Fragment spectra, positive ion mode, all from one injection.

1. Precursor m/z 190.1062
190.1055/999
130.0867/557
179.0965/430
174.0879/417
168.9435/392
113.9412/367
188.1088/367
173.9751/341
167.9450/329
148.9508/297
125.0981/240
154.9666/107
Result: Ion formula probably C8H16NO4+. A better scan would help confirm this. Some main peaks are unassigned, so the spectrum may be mixed. Retention time: 6.3 min.

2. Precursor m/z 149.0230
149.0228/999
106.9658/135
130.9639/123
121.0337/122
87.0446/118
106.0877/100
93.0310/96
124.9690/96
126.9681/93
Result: Ion formula probably C8H5O3+. A better scan would help confirm this. Retention time: 6.5 min.

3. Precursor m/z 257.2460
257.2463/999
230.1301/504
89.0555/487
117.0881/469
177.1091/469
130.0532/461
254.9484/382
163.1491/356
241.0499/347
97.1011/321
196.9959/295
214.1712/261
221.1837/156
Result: Ion formula probably C16H33O2+. A better scan would help confirm this. Retention time: 5.9 min.

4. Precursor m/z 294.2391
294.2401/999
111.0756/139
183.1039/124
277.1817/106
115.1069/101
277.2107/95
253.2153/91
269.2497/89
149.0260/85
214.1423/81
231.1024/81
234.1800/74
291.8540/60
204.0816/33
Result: Ion formula probably C16H33NNaO2+. This ion alone may not settle the call. Retention time: 6.2 min.

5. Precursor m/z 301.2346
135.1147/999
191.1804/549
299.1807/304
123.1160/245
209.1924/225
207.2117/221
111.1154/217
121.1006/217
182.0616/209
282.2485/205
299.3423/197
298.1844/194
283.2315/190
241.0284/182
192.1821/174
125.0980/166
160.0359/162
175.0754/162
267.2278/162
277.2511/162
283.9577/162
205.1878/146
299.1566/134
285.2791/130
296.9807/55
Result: The ion is C17H33O4+. A better scan would help confirm this. Some main peaks are unassigned, so the spectrum may be mixed. Retention time: 6.3 min.

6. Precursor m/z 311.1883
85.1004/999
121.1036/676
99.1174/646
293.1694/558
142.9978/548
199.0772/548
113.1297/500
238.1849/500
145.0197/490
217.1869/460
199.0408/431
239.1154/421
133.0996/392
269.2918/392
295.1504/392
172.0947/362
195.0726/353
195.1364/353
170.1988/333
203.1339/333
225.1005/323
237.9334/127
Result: Likely C12-ae1s (tentative), CCCCCCCCCCCCOCCOS(=O)(=O)O or a close isomer (C14H30O5S, [M+H]+). Some main peaks are unassigned, so the spectrum may be mixed. Retention time: 6.1 min.

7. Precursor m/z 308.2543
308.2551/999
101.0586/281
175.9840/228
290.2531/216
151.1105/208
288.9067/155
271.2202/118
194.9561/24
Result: Ion formula probably C17H35NNaO2+. This ion alone may not settle the call. Retention time: 6.5 min.

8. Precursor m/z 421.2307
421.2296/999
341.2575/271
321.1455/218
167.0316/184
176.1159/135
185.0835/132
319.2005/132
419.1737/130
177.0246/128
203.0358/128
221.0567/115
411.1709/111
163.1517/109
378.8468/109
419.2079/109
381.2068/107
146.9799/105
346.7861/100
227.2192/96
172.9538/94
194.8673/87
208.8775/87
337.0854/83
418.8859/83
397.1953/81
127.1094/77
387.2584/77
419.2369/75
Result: Ion formula probably C18H39NaO7P+. A better scan would help confirm this. Retention time: 6.3 min.

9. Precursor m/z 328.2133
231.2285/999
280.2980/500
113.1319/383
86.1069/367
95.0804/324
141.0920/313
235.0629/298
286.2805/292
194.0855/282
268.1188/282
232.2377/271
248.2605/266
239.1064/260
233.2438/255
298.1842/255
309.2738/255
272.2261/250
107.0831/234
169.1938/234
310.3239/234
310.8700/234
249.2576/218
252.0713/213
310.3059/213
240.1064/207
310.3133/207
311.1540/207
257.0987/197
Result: Fragments with one fitting formula: 169.1938 C12H25+, 141.0920 C8H13O2+, 113.1319 C8H17+. Retention time: 6.1 min.

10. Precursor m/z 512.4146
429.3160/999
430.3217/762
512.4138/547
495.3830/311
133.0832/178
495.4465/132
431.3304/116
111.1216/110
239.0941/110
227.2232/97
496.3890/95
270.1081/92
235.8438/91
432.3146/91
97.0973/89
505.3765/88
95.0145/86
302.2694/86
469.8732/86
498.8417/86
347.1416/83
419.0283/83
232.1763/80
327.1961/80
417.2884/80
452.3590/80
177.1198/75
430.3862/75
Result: Ion formula probably C26H58NO8+. A better scan would help confirm this. Some main peaks are unassigned, so the spectrum may be mixed. Retention time: 6.6 min.

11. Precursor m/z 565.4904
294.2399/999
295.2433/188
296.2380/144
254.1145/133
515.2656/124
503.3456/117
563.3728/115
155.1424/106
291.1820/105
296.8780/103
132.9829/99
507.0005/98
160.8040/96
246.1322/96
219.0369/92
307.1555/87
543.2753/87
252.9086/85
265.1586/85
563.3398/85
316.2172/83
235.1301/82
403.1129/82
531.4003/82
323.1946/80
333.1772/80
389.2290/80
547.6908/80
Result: Ion formula probably C32H66N2NaO4+. This ion alone may not settle the call. Estimated probability 0.76. Retention time: 6.3 min.
Peak assignments: 155.1424 C10H19O+

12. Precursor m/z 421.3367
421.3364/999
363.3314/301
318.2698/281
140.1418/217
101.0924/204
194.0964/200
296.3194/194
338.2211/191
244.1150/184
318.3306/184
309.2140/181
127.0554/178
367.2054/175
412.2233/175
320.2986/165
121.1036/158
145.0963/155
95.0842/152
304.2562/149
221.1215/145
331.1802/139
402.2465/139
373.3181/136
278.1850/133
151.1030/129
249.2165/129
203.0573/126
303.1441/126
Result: Ion formula probably C23H46N2NaO3+. A better scan would help confirm this. Retention time: 6.0 min.

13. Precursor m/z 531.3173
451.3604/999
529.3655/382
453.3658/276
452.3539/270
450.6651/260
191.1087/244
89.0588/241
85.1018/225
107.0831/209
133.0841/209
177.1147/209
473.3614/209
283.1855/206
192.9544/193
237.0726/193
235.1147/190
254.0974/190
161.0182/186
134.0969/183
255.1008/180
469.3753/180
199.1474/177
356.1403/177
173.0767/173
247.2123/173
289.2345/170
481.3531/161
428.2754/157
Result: Losses from the precursor: SO3 to 451.3604. Fragments with one fitting formula: 134.0969 C9H12N+, 89.0588 C4H9O2+, 85.1018 C6H13+. Retention time: 6.6 min.

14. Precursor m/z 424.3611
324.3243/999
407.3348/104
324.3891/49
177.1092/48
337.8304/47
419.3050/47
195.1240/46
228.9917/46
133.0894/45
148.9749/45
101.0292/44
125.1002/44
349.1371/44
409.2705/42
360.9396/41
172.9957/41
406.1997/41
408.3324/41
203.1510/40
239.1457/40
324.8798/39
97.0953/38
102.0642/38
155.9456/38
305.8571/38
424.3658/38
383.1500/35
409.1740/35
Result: Ion formula probably C22H50NO6+. A better scan would help confirm this. Estimated probability 0.67. Retention time: 6.6 min.
Peak assignments: 195.1240 C8H19O5+; 324.3243 C21H42NO+ loss of CH8O5; 407.3348 C22H47O6+ loss of NH3; 408.3324 C21H46NO6+ loss of CH4; 424.3658 precursor

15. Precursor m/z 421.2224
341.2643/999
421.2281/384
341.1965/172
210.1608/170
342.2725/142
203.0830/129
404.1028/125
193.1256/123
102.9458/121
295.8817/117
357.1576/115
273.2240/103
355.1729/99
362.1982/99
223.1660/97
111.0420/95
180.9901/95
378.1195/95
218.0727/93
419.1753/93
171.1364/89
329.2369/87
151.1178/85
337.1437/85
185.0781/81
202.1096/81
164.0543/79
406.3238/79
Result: Ion C18H38NaO7S+, likely [M+Na]+ of C18H38O7S; structure open. A better scan would help confirm this. Estimated probability 0.71. Retention time: 6.4 min.
Possible structures for C18H38O7S [M+Na]+ (probability): 2-[2-(2-dodecoxyethoxy)ethoxy]ethyl hydrogen sulfate, CCCCCCCCCCCCOCCOCCOCCOS(=O)(=O)O 0.38; something else 0.62
Peak assignments: 102.9458 NaO3S+; 111.0420 C4H8NaO2+; 171.1364 C10H19O2+; 185.0781 C7H14NaO4+; 193.1256 C9H21O2S+; 223.1660 C12H24NaO2+ loss of C6H14O5S; 273.2240 C16H33OS+ loss of C2H5NaO6; 341.1965 C15H33O6S+ loss of C3H5NaO; 341.2643 C18H38NaO4+ loss of SO3

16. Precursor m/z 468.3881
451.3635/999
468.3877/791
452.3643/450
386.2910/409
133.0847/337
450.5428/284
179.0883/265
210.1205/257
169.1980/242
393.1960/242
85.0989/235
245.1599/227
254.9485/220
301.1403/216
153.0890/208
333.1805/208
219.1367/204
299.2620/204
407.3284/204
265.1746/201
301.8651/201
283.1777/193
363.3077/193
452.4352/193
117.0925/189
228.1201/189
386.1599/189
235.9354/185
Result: Ion formula probably C24H54NO7+. A better scan would help confirm this. Some main peaks are unassigned, so the spectrum may be mixed. Retention time: 6.6 min.

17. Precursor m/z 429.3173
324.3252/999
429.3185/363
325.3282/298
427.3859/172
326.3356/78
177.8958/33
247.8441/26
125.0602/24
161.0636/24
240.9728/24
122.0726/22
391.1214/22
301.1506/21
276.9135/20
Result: Ion formula probably C22H46NaO6+. This ion alone may not settle the call. Retention time: 6.6 min.

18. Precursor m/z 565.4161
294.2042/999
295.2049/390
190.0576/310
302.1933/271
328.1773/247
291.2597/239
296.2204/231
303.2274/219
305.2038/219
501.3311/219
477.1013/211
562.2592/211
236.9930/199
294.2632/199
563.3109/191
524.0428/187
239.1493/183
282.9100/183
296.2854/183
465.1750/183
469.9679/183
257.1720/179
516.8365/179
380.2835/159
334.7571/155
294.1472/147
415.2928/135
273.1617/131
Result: Ion formula probably C30H58N2NaO6+. This ion alone may not settle the call. Estimated probability 0.86. Retention time: 6.0 min.
Peak assignments: 239.1493 C10H23O6+; 257.1720 C12H26NaO4+; 328.1773 C16H26NO6+

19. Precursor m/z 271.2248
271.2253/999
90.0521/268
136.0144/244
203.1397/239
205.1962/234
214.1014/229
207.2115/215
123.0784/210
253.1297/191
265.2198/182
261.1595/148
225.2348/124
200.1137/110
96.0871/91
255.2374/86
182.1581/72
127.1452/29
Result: Ion formula probably C16H31O3+. A better scan would help confirm this. Retention time: 6.2 min.

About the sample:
Organism or sample type: Homo sapiens
Acquired on: maXis
Material: skin swab, Arm
Clinical group: healthy
Treatment: personal products before study
Time: week 0
Method: C18 positive ESI, maXis Q-TOF
Data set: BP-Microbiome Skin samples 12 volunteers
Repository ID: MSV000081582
